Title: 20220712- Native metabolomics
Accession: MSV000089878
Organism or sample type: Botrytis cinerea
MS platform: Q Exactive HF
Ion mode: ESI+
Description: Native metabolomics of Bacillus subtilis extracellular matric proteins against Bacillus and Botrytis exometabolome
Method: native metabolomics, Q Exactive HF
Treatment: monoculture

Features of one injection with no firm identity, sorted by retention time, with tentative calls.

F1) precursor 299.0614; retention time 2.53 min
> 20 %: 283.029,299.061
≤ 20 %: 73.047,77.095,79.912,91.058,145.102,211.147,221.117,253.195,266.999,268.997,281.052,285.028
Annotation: Reads as metal adduct ion.

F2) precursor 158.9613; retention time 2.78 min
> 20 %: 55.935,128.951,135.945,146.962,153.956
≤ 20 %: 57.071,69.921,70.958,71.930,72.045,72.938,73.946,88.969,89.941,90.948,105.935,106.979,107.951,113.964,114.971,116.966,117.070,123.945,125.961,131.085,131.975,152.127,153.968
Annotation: Reads as inorganic or metal-containing ion.

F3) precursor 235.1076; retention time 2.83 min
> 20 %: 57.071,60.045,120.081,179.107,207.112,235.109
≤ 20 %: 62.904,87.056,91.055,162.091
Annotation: C12H15N2O3+; most likely C12H14N2O3 as [M+H]+. No structure assigned. Class: Carboxylic acids and derivatives.
Peak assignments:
  m/z 235.109 C12H15N2O3+ precursor
  m/z 207.112 C11H15N2O2+
  m/z 179.107 C11H15O2+
  m/z 162.091 C10H12NO+
  m/z 120.081 C8H10N+
  m/z 91.055 C7H7+
  m/z 87.056 C3H7N2O+
  m/z 60.045 C2H6NO+
  m/z 57.071 C4H9+
Chance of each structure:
  0.39 CYCLO(-PHE-SER), O=C1NC(Cc2ccccc2)C(=O)NC1CO as [M+H]+
  0.04 cyclo(L-Tyr-Ala), CC1NC(=O)C(Cc2ccc(O)cc2)NC1=O as [M+H]+
  0.04 Ser-phe, NC(CO)C(=O)NC(Cc1ccccc1)C(=O)O as [M+H-H2O]+
  0.53 something else

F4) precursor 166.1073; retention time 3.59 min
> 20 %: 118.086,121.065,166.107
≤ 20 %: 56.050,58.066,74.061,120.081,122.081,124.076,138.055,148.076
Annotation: Tentatively 2-hydroxy-N,N-bis(2-hydroxyethyl)ethanamine oxide, [O-][N+](CCO)(CCO)CCO (C6H15NO4, [M+H]+). Class: Organonitrogen compounds.
Peak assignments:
  m/z 166.107 C6H16NO4+ precursor
  m/z 122.081 C4H12NO3+
  m/z 118.086 C5H12NO2+
  m/z 74.061 C3H8NO+
  m/z 58.066 C3H8N+
  m/z 56.050 C3H6N+
Chance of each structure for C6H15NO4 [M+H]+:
  0.60 2-hydroxy-N,N-bis(2-hydroxyethyl)ethanamine oxide, [O-][N+](CCO)(CCO)CCO
  0.40 something else

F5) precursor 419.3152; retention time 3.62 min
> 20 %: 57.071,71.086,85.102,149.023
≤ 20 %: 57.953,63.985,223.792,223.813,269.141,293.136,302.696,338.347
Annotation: Fragments with one fitting formula: 149.023 C8H5O3+, 85.102 C6H13+, 71.086 C5H11+. Often a marker: 149.023 (phthalate); isomers are possible.

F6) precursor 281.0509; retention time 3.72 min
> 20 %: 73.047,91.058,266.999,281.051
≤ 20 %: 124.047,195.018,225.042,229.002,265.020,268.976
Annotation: Reads as siloxane background ion.

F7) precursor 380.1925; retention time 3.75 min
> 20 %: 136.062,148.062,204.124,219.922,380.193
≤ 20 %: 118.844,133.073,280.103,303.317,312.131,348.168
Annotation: C17H26N5O5+; most likely C17H25N5O5 as [M+H]+. No structure assigned.
Peak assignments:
  m/z 380.193 C17H26N5O5+ precursor
  m/z 312.131 C12H18N5O5+
  m/z 148.062 C6H6N5+
  m/z 136.062 C5H6N5+

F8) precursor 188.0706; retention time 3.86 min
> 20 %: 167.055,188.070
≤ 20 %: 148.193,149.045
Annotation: Best ion formula, uncertain: C11H10NO2+. This ion alone may not settle the call.

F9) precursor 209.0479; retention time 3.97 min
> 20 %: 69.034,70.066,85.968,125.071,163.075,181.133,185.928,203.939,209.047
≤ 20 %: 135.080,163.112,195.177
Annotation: Fragments with one fitting formula: 70.066 C4H8N+, 69.034 C4H5O+. Often a marker: 70.066 (proline immonium); isomers are possible.

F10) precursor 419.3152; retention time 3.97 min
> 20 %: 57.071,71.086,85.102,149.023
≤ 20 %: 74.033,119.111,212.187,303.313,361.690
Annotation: Fragments with one fitting formula: 149.023 C8H5O3+, 85.102 C6H13+. Often a marker: 149.023 (phthalate); isomers are possible.

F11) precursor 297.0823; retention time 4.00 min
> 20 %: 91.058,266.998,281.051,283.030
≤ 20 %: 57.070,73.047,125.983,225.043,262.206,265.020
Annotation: Reads as iron adduct ion (FeC10H25O4S+).

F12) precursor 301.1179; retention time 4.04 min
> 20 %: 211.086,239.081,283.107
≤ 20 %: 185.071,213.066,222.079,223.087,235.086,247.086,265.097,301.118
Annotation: Tentatively 3,4,5-trihydroxy-1-(9H-pyrido[3,4-b]indol-1-yl)pentan-1-one, O=C(CC(O)C(O)CO)c1nccc2c1[nH]c1ccccc12 (C16H16N2O4, [M+H]+). Class: Harmala alkaloids.
Peak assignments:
  m/z 301.118 C16H17N2O4+ precursor
  m/z 283.107 C16H15N2O3+
  m/z 265.097 C16H13N2O2+
  m/z 247.086 C16H11N2O+
  m/z 239.081 C14H11N2O2+
  m/z 235.086 C15H11N2O+
  m/z 213.066 C12H9N2O2+
  m/z 211.086 C13H11N2O+
  m/z 185.071 C11H9N2O+
Chance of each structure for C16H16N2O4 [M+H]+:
  0.64 3,4,5-trihydroxy-1-(9H-pyrido[3,4-b]indol-1-yl)pentan-1-one, O=C(CC(O)C(O)CO)c1nccc2c1[nH]c1ccccc12
  0.03 3,4,5-trihydroxy-2-(9H-pyrido[3,4-b]indol-1-yl)pentanal, O=CC(c1nccc2c1[nH]c1ccccc12)C(O)C(O)CO
  0.33 something else

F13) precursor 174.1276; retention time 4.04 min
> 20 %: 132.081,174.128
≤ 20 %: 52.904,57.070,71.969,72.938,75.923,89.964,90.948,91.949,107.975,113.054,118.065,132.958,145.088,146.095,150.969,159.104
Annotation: Tentatively 2,2,4-Trimethyl-1,2-dihydroquinoline, CC1=CC(C)(C)Nc2ccccc21 (C12H15N, [M+H]+).
Peak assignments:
  m/z 174.128 C12H16N+ precursor
  m/z 159.104 C11H13N+•
  m/z 145.088 C10H11N+•
  m/z 132.081 C9H10N+
  m/z 118.065 C8H8N+
  m/z 57.070 C4H9+
Chance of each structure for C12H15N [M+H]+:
  0.66 2,2,4-Trimethyl-1,2-dihydroquinoline, CC1=CC(C)(C)Nc2ccccc21
  0.34 something else

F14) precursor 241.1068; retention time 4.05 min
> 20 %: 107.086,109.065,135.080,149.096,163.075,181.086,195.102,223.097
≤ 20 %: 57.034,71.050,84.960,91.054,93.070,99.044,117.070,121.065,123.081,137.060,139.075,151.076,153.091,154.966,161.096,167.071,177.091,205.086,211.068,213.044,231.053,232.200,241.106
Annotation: C12H17O5+; most likely C12H16O5 as [M+H]+. No structure assigned.
Peak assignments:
  m/z 241.106 C12H17O5+ precursor
  m/z 223.097 C12H15O4+
  m/z 205.086 C12H13O3+
  m/z 195.102 C11H15O3+
  m/z 181.086 C10H13O3+
  m/z 177.091 C11H13O2+
  m/z 167.071 C9H11O3+
  m/z 163.075 C10H11O2+
  m/z 161.096 C11H13O+
  m/z 153.091 C9H13O2+
  m/z 151.076 C9H11O2+
  m/z 149.096 C10H13O+
  m/z 139.075 C8H11O2+
  m/z 137.060 C8H9O2+
  m/z 135.080 C9H11O+
  m/z 123.081 C8H11O+
  m/z 121.065 C8H9O+
  m/z 117.070 C9H9+
  m/z 109.065 C7H9O+
  m/z 107.086 C8H11+
  m/z 99.044 C5H7O2+
  m/z 93.070 C7H9+
  m/z 91.054 C7H7+
  m/z 71.050 C4H7O+
  m/z 57.034 C3H5O+

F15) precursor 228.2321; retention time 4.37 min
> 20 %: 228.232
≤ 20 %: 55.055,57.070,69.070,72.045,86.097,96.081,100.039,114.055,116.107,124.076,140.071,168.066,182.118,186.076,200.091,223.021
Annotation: Best ion formula, uncertain: C14H30NO+. The call may need more than this one scan.

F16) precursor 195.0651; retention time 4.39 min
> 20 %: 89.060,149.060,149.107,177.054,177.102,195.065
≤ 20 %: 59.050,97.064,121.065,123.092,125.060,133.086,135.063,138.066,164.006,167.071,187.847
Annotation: C10H11O4+; most likely C10H10O4 as [M+H]+. No structure assigned.
